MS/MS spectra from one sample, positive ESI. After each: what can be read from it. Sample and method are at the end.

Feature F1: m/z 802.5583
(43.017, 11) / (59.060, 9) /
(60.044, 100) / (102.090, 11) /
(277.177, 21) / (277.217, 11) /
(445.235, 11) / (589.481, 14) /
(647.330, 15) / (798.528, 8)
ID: By mass alone: 60.044 C2H6NO+, 59.060 C2H7N2+, 43.017 C2H3O+. No formula scored well. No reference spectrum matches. tR 9.7 min.

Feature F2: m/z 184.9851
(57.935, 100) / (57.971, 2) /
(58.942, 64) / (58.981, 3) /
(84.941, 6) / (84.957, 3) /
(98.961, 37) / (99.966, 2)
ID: Reads as inorganic or metal-containing ion. (p = 0.80). tR 9.8 min.

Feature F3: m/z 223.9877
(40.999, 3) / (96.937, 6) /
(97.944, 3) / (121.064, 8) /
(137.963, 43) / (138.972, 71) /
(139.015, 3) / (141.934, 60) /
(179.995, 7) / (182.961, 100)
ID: Reads as inorganic or metal-containing ion. (p = 0.80). tR 9.8 min.

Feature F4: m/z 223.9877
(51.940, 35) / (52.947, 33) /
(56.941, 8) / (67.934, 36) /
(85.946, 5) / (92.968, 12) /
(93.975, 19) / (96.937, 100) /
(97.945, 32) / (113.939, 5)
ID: Reads as inorganic or metal-containing ion. (p = 0.80). tR 9.8 min.

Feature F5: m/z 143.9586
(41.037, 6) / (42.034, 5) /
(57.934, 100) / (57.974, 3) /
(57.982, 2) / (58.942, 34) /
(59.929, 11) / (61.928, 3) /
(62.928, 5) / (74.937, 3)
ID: Reads as inorganic or metal-containing ion. (p = 0.80). tR 9.8 min.

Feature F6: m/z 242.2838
(43.053, 51) "C3H7+" / (57.069, 100) "C4H9+" /
(71.086, 60) "C5H11+" / (85.100, 12) "C6H13+" /
(114.952, 14) / (141.065, 19) /
(176.889, 6) / (195.111, 16) /
(197.893, 17) / (230.019, 12)
ID: Composition C16H36N+; not identified further. A better scan would help confirm this. (p = 0.98). tR 9.9 min.

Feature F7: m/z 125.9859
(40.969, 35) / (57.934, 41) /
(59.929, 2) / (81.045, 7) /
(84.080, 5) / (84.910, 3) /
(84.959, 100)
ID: Reads as inorganic or metal-containing ion. A better scan would help confirm this. (p = 0.76). tR 9.9 min.

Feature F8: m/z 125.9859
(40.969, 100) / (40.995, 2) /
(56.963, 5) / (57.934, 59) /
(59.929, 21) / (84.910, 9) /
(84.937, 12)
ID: Reads as inorganic or metal-containing ion. (p = 0.80). tR 9.9 min.

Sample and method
Organism or sample type: Thapsia garganica
Preparation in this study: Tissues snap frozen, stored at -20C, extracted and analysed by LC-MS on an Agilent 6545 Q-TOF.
Study: Thapsia Chemical Defense
Accession: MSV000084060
